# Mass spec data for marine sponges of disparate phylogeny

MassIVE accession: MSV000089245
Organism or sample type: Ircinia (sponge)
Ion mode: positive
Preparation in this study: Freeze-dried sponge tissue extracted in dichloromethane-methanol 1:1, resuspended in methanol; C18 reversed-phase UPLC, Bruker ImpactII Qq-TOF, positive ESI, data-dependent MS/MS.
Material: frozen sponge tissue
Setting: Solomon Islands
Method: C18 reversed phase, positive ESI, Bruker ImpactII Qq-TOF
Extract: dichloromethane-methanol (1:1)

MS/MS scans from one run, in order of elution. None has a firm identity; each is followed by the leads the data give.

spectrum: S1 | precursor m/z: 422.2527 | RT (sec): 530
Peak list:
143.033 : 0.05 C6H7O4+
152.034 : 0.06 C7H6NO3+
154.049 : 0.37 C7H8NO3+
182.044 : 0.68 C8H8NO4+
183.048 : 0.07
184.060 : 0.21 C8H10NO4+
200.055 : 0.40 C8H10NO5+
212.055 : 0.33 C9H10NO5+
216.065 : 0.42 C12H10NO3+
217.068 : 0.06
230.066 : 0.11 C9H12NO6+
248.091 : 0.22 C13H14NO4+
266.102 : 0.10 C13H16NO5+
340.191 : 0.09 C21H26NO3+ loss of C2H10O3
372.217 : 0.05 C22H30NO4+ loss of CH6O2
390.227 : 0.65 C22H32NO5+ loss of CH4O
391.230 : 0.16
422.253 : 1.00 C23H36NO6+ precursor
END
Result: Likely formula C23H35NO6 ([M+H]+, ion C23H36NO6+). Confidence 0.79.

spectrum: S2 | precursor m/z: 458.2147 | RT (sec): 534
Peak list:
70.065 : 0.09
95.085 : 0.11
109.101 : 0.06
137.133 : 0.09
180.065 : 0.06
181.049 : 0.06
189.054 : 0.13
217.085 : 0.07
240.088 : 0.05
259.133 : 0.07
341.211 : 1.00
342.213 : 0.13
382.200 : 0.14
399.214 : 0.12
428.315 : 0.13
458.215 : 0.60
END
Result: Fragments with one fitting formula: 109.101 C8H13+, 95.085 C7H11+, 70.065 C4H8N+. Candidate ion formulas, none certain: C18H37NO10P+ (score 0.15, explains 93%); C25H32NO7+ (score 0.08, explains 86%).

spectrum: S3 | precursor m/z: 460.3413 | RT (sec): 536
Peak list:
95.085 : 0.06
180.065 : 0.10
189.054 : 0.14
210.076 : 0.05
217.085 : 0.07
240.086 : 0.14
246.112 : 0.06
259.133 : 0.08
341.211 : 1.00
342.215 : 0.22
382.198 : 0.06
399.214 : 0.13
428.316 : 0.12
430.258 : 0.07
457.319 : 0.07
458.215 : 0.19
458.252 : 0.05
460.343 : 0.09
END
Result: Mass differences fit CH4O to 428.316. Fragments with one fitting formula: 95.085 C7H11+.

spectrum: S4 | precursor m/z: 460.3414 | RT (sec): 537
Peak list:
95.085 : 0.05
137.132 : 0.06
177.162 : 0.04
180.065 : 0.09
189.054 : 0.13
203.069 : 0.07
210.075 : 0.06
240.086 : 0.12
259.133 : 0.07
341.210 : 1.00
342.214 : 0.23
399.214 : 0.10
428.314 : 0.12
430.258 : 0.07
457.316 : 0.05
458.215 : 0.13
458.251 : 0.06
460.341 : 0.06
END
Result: Mass differences fit CH4O to 428.314.

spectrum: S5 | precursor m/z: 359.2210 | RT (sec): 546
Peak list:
81.070 : 0.07 C6H9+
95.085 : 0.20 C7H11+
107.085 : 0.09 C8H11+
121.100 : 0.09 C9H13+
123.044 : 0.12 C7H7O2+
137.132 : 0.21
169.049 : 0.83 C8H9O4+
170.052 : 0.07
177.054 : 0.07 C10H9O3+
177.162 : 0.07
183.065 : 0.06 C9H11O4+
193.049 : 0.08 C10H9O4+
207.065 : 0.32 C11H11O4+
209.080 : 0.86 C11H13O4+
210.084 : 0.09
235.096 : 0.30 C13H15O4+
340.225 : 0.10
359.221 : 1.00 C22H31O4+ precursor
END
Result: Likely formula C22H30O4 ([M+H]+, ion C22H31O4+). Confidence 0.87.

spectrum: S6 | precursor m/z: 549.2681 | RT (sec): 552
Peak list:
95.085 : 0.08 C7H11+
101.023 : 0.08 C4H5O3+
115.038 : 0.10 C5H7O3+
129.018 : 0.05 C5H5O4+
137.132 : 0.13
139.038 : 0.38 C7H7O3+
143.033 : 0.06 C6H7O4+
157.012 : 0.18 C6H5O5+
177.054 : 0.21 C10H9O3+
177.163 : 0.07
179.070 : 0.47 C10H11O3+
180.074 : 0.05
189.039 : 0.05 C7H9O6+
191.178 : 0.04
205.085 : 0.26 C12H13O3+
329.211 : 0.55 C21H29O3+
330.214 : 0.14
549.269 : 1.00 C29H41O10+ precursor
END
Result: Ion formula probably C29H41O10+. Confidence 0.79.

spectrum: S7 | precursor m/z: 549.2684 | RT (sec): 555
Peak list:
95.085 : 0.06 C7H11+
101.023 : 0.10 C4H5O3+
109.101 : 0.05 C8H13+
115.039 : 0.11 C5H7O3+
129.018 : 0.05 C5H5O4+
137.132 : 0.18
139.038 : 0.40 C7H7O3+
143.033 : 0.04 C6H7O4+
157.013 : 0.18 C6H5O5+
177.054 : 0.21 C10H9O3+
177.164 : 0.06
179.070 : 0.48 C10H11O3+
180.073 : 0.05
189.039 : 0.05 C7H9O6+
205.085 : 0.25 C12H13O3+
329.210 : 0.56 C21H29O3+
330.214 : 0.14
549.269 : 1.00 C29H41O10+ precursor
END
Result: Ion formula probably C29H41O10+. Confidence 0.79.

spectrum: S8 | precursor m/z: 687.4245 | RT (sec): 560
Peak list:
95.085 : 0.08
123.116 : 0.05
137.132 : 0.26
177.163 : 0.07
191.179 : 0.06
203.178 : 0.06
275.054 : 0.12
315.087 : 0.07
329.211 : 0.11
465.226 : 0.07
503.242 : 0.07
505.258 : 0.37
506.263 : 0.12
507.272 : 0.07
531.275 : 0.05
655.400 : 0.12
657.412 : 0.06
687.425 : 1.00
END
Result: Mass differences fit CH2O to 657.412, CH4O to 655.400. Fragments with one fitting formula: 95.085 C7H11+. Candidate ion formulas, none certain: C43H59O7+ (score 0.16, explains 100%).

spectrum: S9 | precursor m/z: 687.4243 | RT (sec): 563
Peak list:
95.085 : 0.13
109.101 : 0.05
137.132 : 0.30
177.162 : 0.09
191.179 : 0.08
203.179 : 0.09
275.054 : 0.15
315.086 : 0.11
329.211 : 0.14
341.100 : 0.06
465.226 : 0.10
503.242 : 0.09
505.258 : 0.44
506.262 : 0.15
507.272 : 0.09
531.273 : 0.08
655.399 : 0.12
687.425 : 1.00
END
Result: Mass differences fit CH4O to 655.399. Fragments with one fitting formula: 109.101 C8H13+.

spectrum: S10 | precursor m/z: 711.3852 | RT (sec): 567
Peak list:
176.008 : 0.06
177.016 : 0.05 C7H6NaO4+
329.211 : 0.05
367.188 : 1.00
368.192 : 0.21
711.387 : 0.14 C42H56NaO8+ precursor
END
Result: Ion formula C42H56NaO8+; adduct and structure open. A better scan would help confirm this. Confidence 0.95.

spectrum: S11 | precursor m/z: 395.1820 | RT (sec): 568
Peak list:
124.039 : 0.03
140.033 : 0.03
168.028 : 0.04
172.984 : 0.30
184.060 : 0.05
190.994 : 0.03 C7H4NaO5+
200.054 : 0.06
363.156 : 0.35 C21H24NaO4+ loss of CH4O
364.160 : 0.07
381.167 : 0.04 C21H26NaO5+ loss of CH2
392.244 : 0.04
393.243 : 0.06
395.182 : 1.00 C22H28NaO5+ precursor
END
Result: Ion formula probably C22H28NaO5+. Confidence 0.64.

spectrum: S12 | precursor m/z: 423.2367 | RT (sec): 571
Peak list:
95.085 : 0.27 C7H11+
107.085 : 0.14 C8H11+
109.101 : 0.28 C8H13+
119.085 : 0.11 C9H11+
121.101 : 0.17 C9H13+
127.038 : 0.13 C6H7O3+
135.116 : 0.20 C10H15+
137.132 : 0.20
152.049 : 0.11
155.033 : 0.27 C7H7O4+
191.179 : 0.21 C14H23+
287.200 : 0.12 C19H27O2+
359.185 : 0.35 C21H27O5+ loss of C2H8O2
373.201 : 0.15 C22H29O5+ loss of CH6O2
391.211 : 1.00 C22H31O6+ loss of CH4O
392.214 : 0.26
405.226 : 0.15 C23H33O6+ loss of H2O
423.237 : 0.52 C23H35O7+ precursor
END
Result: Likely formula C23H34O7 ([M+H]+, ion C23H35O7+). Confidence 0.89.

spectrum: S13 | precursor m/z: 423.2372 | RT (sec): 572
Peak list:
95.085 : 0.24 C7H11+
107.085 : 0.12 C8H11+
109.101 : 0.25 C8H13+
119.085 : 0.11 C9H11+
121.101 : 0.17 C9H13+
123.116 : 0.09 C9H15+
127.039 : 0.10 C6H7O3+
135.116 : 0.15 C10H15+
137.132 : 0.11
155.034 : 0.23 C7H7O4+
191.179 : 0.20 C14H23+
287.201 : 0.09 C19H27O2+
359.185 : 0.32 C21H27O5+ loss of C2H8O2
373.200 : 0.17 C22H29O5+ loss of CH6O2
391.212 : 1.00 C22H31O6+ loss of CH4O
392.215 : 0.23
405.227 : 0.15 C23H33O6+ loss of H2O
423.238 : 0.52 C23H35O7+ precursor
END
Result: Likely formula C23H34O7 ([M+H]+, ion C23H35O7+). Confidence 0.89.

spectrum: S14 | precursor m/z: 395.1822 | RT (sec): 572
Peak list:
168.029 : 0.03
172.984 : 0.27
173.988 : 0.03
184.060 : 0.04
190.994 : 0.04 C7H4NaO5+
200.055 : 0.04
363.157 : 0.29 C21H24NaO4+ loss of CH4O
364.159 : 0.07
381.166 : 0.04 C21H26NaO5+ loss of CH2
393.247 : 0.04
395.183 : 1.00 C22H28NaO5+ precursor
END
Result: Ion formula probably C22H28NaO5+. Confidence 0.64.

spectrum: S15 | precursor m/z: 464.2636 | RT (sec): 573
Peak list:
95.085 : 0.06 C7H11+
110.023 : 0.29 C5H4NO2+
137.132 : 0.06
152.034 : 0.07 C7H6NO3+
177.164 : 0.07
182.044 : 0.04
184.060 : 0.07 C8H10NO4+
194.045 : 0.08 C9H8NO4+
212.054 : 0.04
242.066 : 0.50 C10H12NO6+
243.067 : 0.05
272.076 : 0.97 C11H14NO7+
273.078 : 0.13
308.112 : 0.04 C15H18NO6+
387.216 : 0.11 C23H31O5+ loss of C2H7NO2
432.238 : 0.09 C24H34NO6+ loss of CH4O
435.201 : 0.05
464.264 : 1.00 C25H38NO7+ precursor
END
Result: Ion formula probably C25H38NO7+. This ion alone may not settle the call. Confidence 0.88.

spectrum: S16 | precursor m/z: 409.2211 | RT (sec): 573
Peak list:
81.070 : 0.09 C6H9+
95.049 : 0.11 C6H7O+
95.085 : 0.21 C7H11+
109.101 : 0.12 C8H13+
121.101 : 0.10 C9H13+
137.132 : 0.09
141.018 : 0.09 C6H5O4+
155.034 : 0.14 C7H7O4+
161.059 : 0.10 C10H9O2+
177.163 : 0.09
191.179 : 0.09 C14H23+
207.065 : 0.10 C11H11O4+
267.086 : 0.12 C13H15O6+
373.201 : 0.16 C22H29O5+ loss of 2 H2O
377.196 : 0.29 C21H29O6+ loss of CH4O
391.211 : 1.00 C22H31O6+ loss of H2O
392.215 : 0.25
409.221 : 0.50 C22H33O7+ precursor
END
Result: Likely formula C22H32O7 ([M+H]+, ion C22H33O7+). Confidence 0.79.

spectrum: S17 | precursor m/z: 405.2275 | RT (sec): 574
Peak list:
95.085 : 0.28 C7H11+
107.085 : 0.13 C8H11+
109.101 : 0.20 C8H13+
119.085 : 0.16 C9H11+
121.101 : 0.18 C9H13+
133.101 : 0.12 C10H13+
137.132 : 0.33
155.034 : 0.13 C7H7O4+
180.029 : 0.39
189.163 : 0.16 C14H21+
191.178 : 0.23 C14H23+
198.040 : 0.16
212.055 : 0.26
213.039 : 0.13 C9H9O6+
216.065 : 0.15
373.201 : 0.36 C22H29O5+ loss of CH4O
377.196 : 0.25 C21H29O6+ loss of C2H4
391.211 : 1.00 C22H31O6+ loss of CH2
END
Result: Likely formula C23H32O6 ([M+H]+, ion C23H33O6+). Confidence 0.79.

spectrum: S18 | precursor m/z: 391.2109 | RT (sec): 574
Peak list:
95.086 : 0.17 C7H11+
107.085 : 0.08 C8H11+
109.101 : 0.14 C8H13+
121.100 : 0.11 C9H13+
124.039 : 0.12
137.132 : 0.09
155.033 : 0.08 C7H7O4+
168.028 : 0.14
172.984 : 0.09
184.060 : 0.26
190.086 : 0.08
200.055 : 0.31
345.206 : 0.27 C21H29O4+ loss of CH2O2
359.187 : 0.15 C21H27O5+ loss of CH4O
363.156 : 0.11
373.201 : 0.27 C22H29O5+ loss of H2O
374.231 : 0.10
391.212 : 1.00 C22H31O6+ precursor
END
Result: Ion formula probably C22H31O6+. Confidence 0.64.

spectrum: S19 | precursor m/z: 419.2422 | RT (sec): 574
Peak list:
95.085 : 0.27 C7H11+
107.085 : 0.14 C8H11+
109.101 : 0.26 C8H13+
119.085 : 0.13 C9H11+
121.101 : 0.19 C9H13+
135.116 : 0.12 C10H15+
137.132 : 0.24
155.034 : 0.20 C7H7O4+
189.163 : 0.15 C14H21+
191.179 : 0.19 C14H23+
337.179 : 0.20 C22H25O3+ loss of C2H10O3
359.185 : 0.35 C21H27O5+ loss of C3H8O
369.206 : 0.14 C23H29O4+ loss of CH6O2
373.201 : 0.22 C22H29O5+ loss of C2H6O
387.216 : 0.81 C23H31O5+ loss of CH4O
388.220 : 0.21
391.211 : 1.00 C22H31O6+ loss of C2H4
405.227 : 0.16 C23H33O6+ loss of CH2
END
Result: Likely formula C24H34O6 ([M+H]+, ion C24H35O6+). Confidence 0.83.

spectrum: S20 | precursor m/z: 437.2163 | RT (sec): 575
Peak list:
95.085 : 0.42 C7H11+
107.085 : 0.22 C8H11+
109.101 : 0.24 C8H13+
113.023 : 0.22 C5H5O3+
121.101 : 0.24 C9H13+
123.116 : 0.22 C9H15+
137.132 : 0.56
165.054 : 0.19 C9H9O3+
177.163 : 0.53
179.070 : 0.55 C10H11O3+
235.060 : 0.24 C12H11O5+
271.169 : 0.24 C18H23O2+
295.081 : 0.48 C14H15O7+
355.154 : 0.22 C21H23O5+ loss of C2H10O3
387.179 : 0.26 C22H27O6+ loss of CH6O2
419.206 : 1.00 C23H31O7+ loss of H2O
420.209 : 0.28
437.217 : 0.18 C23H33O8+ precursor
END
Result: Likely formula C23H32O8 ([M+H]+, ion C23H33O8+). Confidence 0.85.

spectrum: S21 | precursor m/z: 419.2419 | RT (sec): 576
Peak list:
95.085 : 0.27 C7H11+
107.085 : 0.13 C8H11+
109.101 : 0.24 C8H13+
119.085 : 0.11 C9H11+
121.101 : 0.17 C9H13+
135.116 : 0.13 C10H15+
137.132 : 0.22
155.033 : 0.20 C7H7O4+
189.163 : 0.13 C14H21+
191.179 : 0.19 C14H23+
337.179 : 0.16 C22H25O3+ loss of C2H10O3
359.185 : 0.35 C21H27O5+ loss of C3H8O
369.205 : 0.13 C23H29O4+ loss of CH6O2
373.200 : 0.21 C22H29O5+ loss of C2H6O
387.216 : 0.68 C23H31O5+ loss of CH4O
388.219 : 0.17
391.211 : 1.00 C22H31O6+ loss of C2H4
405.227 : 0.15 C23H33O6+ loss of CH2
END
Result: Likely formula C24H34O6 ([M+H]+, ion C24H35O6+). Confidence 0.83.

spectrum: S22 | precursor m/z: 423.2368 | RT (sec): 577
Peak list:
95.085 : 0.28 C7H11+
107.085 : 0.14 C8H11+
109.101 : 0.30 C8H13+
119.085 : 0.12 C9H11+
121.101 : 0.19 C9H13+
123.116 : 0.11 C9H15+
133.101 : 0.10 C10H13+
135.116 : 0.16 C10H15+
137.132 : 0.13
155.033 : 0.23 C7H7O4+
191.179 : 0.22 C14H23+
287.200 : 0.10 C19H27O2+
359.185 : 0.33 C21H27O5+ loss of C2H8O2
373.201 : 0.18 C22H29O5+ loss of CH6O2
391.211 : 1.00 C22H31O6+ loss of CH4O
392.215 : 0.25
405.227 : 0.16 C23H33O6+ loss of H2O
423.237 : 0.55 C23H35O7+ precursor
END
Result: Likely formula C23H34O7 ([M+H]+, ion C23H35O7+). Confidence 0.89.

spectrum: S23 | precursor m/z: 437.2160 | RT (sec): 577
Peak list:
95.085 : 0.34 C7H11+
107.085 : 0.19 C8H11+
109.101 : 0.20 C8H13+
113.023 : 0.21 C5H5O3+
121.101 : 0.21 C9H13+
137.132 : 0.45
165.054 : 0.17 C9H9O3+
177.163 : 0.43
179.070 : 0.56 C10H11O3+
235.059 : 0.20 C12H11O5+
271.168 : 0.26 C18H23O2+
289.180 : 0.17 C18H25O3+
295.081 : 0.49 C14H15O7+
355.154 : 0.21 C21H23O5+ loss of C2H10O3
387.180 : 0.25 C22H27O6+ loss of CH6O2
419.206 : 1.00 C23H31O7+ loss of H2O
420.210 : 0.23
437.216 : 0.19 C23H33O8+ precursor
END
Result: Likely formula C23H32O8 ([M+H]+, ion C23H33O8+). Confidence 0.85.

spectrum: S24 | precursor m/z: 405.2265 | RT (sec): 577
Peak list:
81.070 : 0.11 C6H9+
95.085 : 0.30 C7H11+
107.085 : 0.14 C8H11+
109.101 : 0.17 C8H13+
119.085 : 0.14 C9H11+
121.101 : 0.16 C9H13+
137.132 : 0.30
155.033 : 0.13 C7H7O4+
180.029 : 0.20
189.163 : 0.12 C14H21+
191.179 : 0.22 C14H23+
203.179 : 0.13 C15H23+
212.055 : 0.15
213.039 : 0.14 C9H9O6+
373.201 : 0.36 C22H29O5+ loss of CH4O
377.195 : 0.27 C21H29O6+ loss of C2H4
391.211 : 1.00 C22H31O6+ loss of CH2
405.229 : 0.33 C23H33O6+ precursor
END
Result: Likely formula C23H32O6 ([M+H]+, ion C23H33O6+). Confidence 0.79.

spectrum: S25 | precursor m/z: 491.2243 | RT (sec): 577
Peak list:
104.106 : 0.05
137.132 : 0.04
139.038 : 0.06 C7H7O3+
171.026 : 0.27 C5H8NaO5+
179.070 : 0.09 C10H11O3+
184.073 : 0.13
205.085 : 0.05 C12H13O3+
313.177 : 0.03
327.194 : 0.06
329.210 : 0.13
383.184 : 0.06
405.226 : 0.04
415.209 : 0.33
416.211 : 0.07
459.199 : 1.00 C23H32NaO8+ loss of CH4O
460.202 : 0.24
461.205 : 0.05
491.225 : 0.30 C24H36NaO9+ precursor
END
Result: Ion formula probably C24H36NaO9+. Confidence 0.65.
